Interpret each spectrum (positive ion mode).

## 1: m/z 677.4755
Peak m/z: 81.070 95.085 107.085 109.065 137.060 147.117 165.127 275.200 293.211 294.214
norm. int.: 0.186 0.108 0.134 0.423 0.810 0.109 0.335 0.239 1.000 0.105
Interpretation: Tentative formulas, best first: C43H65O6+, score 0.73. If right, neutral C43H64O6, [M+H]+. Assuming C43H65O6+: peaks explained: 293.211 C18H29O3+, 275.200 C18H27O2+, 165.127 C11H17O+, 147.117 C11H15+, 137.060 C8H9O2+, 109.065 C7H9O+, 107.085 C8H11+, 95.085 C7H11+, 81.070 C6H9+. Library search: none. RT = 8.1 min

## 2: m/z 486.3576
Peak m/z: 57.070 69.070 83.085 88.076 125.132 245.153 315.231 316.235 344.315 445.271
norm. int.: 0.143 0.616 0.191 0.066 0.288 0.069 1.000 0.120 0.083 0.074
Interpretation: Tentative composition C30H48NO4+. RT = 8.2 min.
Peak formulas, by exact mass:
- 57.070: C4H9+
- 69.070: C5H9+
- 83.085: C6H11+
- 125.132: C9H17+
- 245.153: C16H21O2+
- 315.231: C21H31O2+ loss of C9H17NO2
- 344.315: C20H42NO3+ loss of C10H6O

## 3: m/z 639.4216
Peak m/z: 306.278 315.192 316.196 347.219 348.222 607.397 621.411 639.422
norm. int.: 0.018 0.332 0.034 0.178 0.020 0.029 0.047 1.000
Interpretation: Likely formula C37H60O7 ([M+Na]+, ion C37H60NaO7+). RT = 8.2 min.
Peak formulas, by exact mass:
- 315.192: C18H28NaO3+
- 347.219: C19H32NaO4+
- 607.397: C36H56NaO6+ loss of CH4O
- 621.411: C37H58NaO6+ loss of H2O
- 639.422: C37H60NaO7+ (precursor)

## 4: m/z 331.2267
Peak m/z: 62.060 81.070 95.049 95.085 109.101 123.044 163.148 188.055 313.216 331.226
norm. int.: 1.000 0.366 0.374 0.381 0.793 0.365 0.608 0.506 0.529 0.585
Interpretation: Likely formula C21H30O3 ([M+H]+, ion C21H31O3+). Class: Prenol lipids. RT = 8.2 min.
Peak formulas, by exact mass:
- 81.070: C6H9+
- 95.049: C6H7O+
- 95.085: C7H11+
- 109.101: C8H13+
- 123.044: C7H7O2+
- 163.148: C12H19+ loss of C9H12O3
- 313.216: C21H29O2+ loss of H2O
- 331.226: C21H31O3+ (precursor)

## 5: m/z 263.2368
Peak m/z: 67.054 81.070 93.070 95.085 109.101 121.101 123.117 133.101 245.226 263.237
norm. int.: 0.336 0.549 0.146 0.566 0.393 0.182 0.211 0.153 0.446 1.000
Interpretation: The ion is C18H31O+. Class: Fatty Acyls. RT = 8.2 min.
Peak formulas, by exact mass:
- 67.054: C5H7+ loss of C13H24O
- 81.070: C6H9+ loss of C12H22O
- 93.070: C7H9+ loss of C11H22O
- 95.085: C7H11+ loss of C11H20O
- 109.101: C8H13+ loss of C10H18O
- 123.117: C9H15+ loss of C9H16O
- 133.101: C10H13+ loss of C8H18O
- 245.226: C18H29+ loss of H2O
- 263.237: C18H31O+ (precursor)

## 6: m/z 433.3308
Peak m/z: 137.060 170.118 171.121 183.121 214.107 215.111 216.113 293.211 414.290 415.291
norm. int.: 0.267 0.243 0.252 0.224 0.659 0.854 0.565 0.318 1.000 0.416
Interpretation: Tentative composition C27H45O4+. Another ion of the same compound would help confirm this. Some main peaks are unassigned, so the spectrum may be mixed. RT = 8.2 min

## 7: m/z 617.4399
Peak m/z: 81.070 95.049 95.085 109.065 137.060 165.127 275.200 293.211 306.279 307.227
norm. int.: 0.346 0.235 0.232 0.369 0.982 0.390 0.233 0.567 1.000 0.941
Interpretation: Likely formula C37H60O7 ([M+H]+, ion C37H61O7+). RT = 8.2 min.
Peak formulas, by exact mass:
- 81.070: C6H9+
- 95.049: C6H7O+
- 95.085: C7H11+
- 109.065: C7H9O+
- 137.060: C8H9O2+
- 165.127: C11H17O+
- 275.200: C18H27O2+
- 293.211: C18H29O3+
- 307.227: C19H31O3+

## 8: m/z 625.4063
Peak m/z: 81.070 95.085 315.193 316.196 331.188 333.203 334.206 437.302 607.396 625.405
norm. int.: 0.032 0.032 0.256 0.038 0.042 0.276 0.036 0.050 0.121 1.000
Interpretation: Tentative composition C36H58NaO7+. Another ion of the same compound would help confirm this. RT = 8.2 min.
Peak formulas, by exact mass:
- 81.070: C6H9+
- 95.085: C7H11+
- 315.193: C18H28NaO3+
- 331.188: C18H28NaO4+
- 333.203: C18H30NaO4+
- 437.302: C27H42NaO3+ loss of C9H16O4
- 607.396: C36H56NaO6+ loss of H2O
- 625.405: C36H58NaO7+ (precursor)

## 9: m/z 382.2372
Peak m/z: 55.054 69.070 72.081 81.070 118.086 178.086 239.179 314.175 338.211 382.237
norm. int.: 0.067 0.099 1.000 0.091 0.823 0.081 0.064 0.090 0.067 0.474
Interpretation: The ion is C24H32NO3+. A better scan would help confirm this. RT = 8.2 min.
Peak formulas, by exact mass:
- 55.054: C4H7+
- 69.070: C5H9+
- 72.081: C4H10N+
- 81.070: C6H9+
- 118.086: C5H12NO2+
- 178.086: C10H12NO2+
- 239.179: C18H23+ loss of C6H9NO3
- 314.175: C19H24NO3+ loss of C5H8
- 338.211: C22H28NO2+ loss of C2H4O
- 382.237: C24H32NO3+ (precursor)

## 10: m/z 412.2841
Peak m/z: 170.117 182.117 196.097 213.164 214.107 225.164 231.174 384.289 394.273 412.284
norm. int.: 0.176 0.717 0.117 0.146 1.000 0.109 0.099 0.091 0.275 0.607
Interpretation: The ion is C26H38NO3+. Class: Prenol lipids. RT = 8.2 min.
Peak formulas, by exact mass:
- 170.117: C9H16NO2+
- 182.117: C10H16NO2+
- 196.097: C10H14NO3+
- 213.164: C16H21+ loss of C10H17NO3
- 225.164: C17H21+ loss of C9H17NO3
- 231.174: C16H23O+ loss of C10H15NO2
- 384.289: C25H38NO2+ loss of CO
- 394.273: C26H36NO2+ loss of H2O
- 412.284: C26H38NO3+ (precursor)

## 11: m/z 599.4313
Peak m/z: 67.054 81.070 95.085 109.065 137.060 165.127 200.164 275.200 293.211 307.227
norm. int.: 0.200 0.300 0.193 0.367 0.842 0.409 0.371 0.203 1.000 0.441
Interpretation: Tentative composition C37H59O6+. Another ion of the same compound would help confirm this. RT = 8.3 min.
Peak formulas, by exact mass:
- 67.054: C5H7+
- 81.070: C6H9+
- 95.085: C7H11+
- 109.065: C7H9O+
- 137.060: C8H9O2+
- 165.127: C11H17O+
- 275.200: C18H27O2+
- 293.211: C18H29O3+
- 307.227: C19H31O3+

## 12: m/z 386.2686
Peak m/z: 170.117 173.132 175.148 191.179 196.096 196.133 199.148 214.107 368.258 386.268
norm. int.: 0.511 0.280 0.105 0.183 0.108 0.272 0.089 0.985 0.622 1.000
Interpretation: Likely formula C24H35NO3 ([M+H]+, ion C24H36NO3+). RT = 8.3 min.
Peak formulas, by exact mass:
- 170.117: C9H16NO2+
- 173.132: C13H17+
- 175.148: C13H19+
- 191.179: C14H23+ loss of C10H13NO3
- 196.096: C10H14NO3+ loss of C14H22
- 196.133: C11H18NO2+ loss of C13H18O
- 199.148: C15H19+ loss of C9H17NO3
- 368.258: C24H34NO2+ loss of H2O
- 386.268: C24H36NO3+ (precursor)

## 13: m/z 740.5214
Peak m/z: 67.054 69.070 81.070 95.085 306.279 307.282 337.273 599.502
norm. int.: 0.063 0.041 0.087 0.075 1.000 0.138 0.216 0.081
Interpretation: Likely formula C41H74NO8P ([M+H]+, ion C41H75NO8P+). Class: Glycerophospholipids. RT = 8.3 min.
Ranked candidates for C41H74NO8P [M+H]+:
- LNAPE 18:2/N-18:2, CCCCCC=CCC=CCCCCCCCC(=O)NCCOP(=O)(O)OCC(O)COC(=O)CCCCCCCC=CCC=CCCCCC: 30%
- something else: 70%
Peak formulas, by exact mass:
- 67.054: C5H7+
- 69.070: C5H9+
- 81.070: C6H9+
- 95.085: C7H11+
- 306.279: C20H36NO+
- 337.273: C21H37O3+
- 599.502: C39H67O4+ loss of C2H8NO4P

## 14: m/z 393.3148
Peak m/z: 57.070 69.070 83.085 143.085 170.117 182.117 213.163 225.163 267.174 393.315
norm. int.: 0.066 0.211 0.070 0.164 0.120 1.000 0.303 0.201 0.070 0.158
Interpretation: Tentative composition C28H41O+. A better scan would help confirm this. Some main peaks are unassigned, so the spectrum may be mixed. RT = 8.3 min

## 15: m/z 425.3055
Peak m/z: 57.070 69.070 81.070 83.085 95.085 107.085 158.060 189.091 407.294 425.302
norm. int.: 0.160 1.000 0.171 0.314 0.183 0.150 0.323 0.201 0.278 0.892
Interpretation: Low-mass fragments fit 107.085 C8H11+, 95.085 C7H11+, 83.085 C6H11+, 81.070 C6H9+, 69.070 C5H9+, 57.070 C4H9+. No formula scored well. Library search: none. RT = 8.3 min

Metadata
Species: Alternaria
Mass spectrometer: Q Exactive
Extract: ethyl acetate
Material: fungal culture extract
Time: 3 weeks
Method: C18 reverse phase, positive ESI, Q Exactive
Project: Chemical and Genetic Fungal Diversity
Accession: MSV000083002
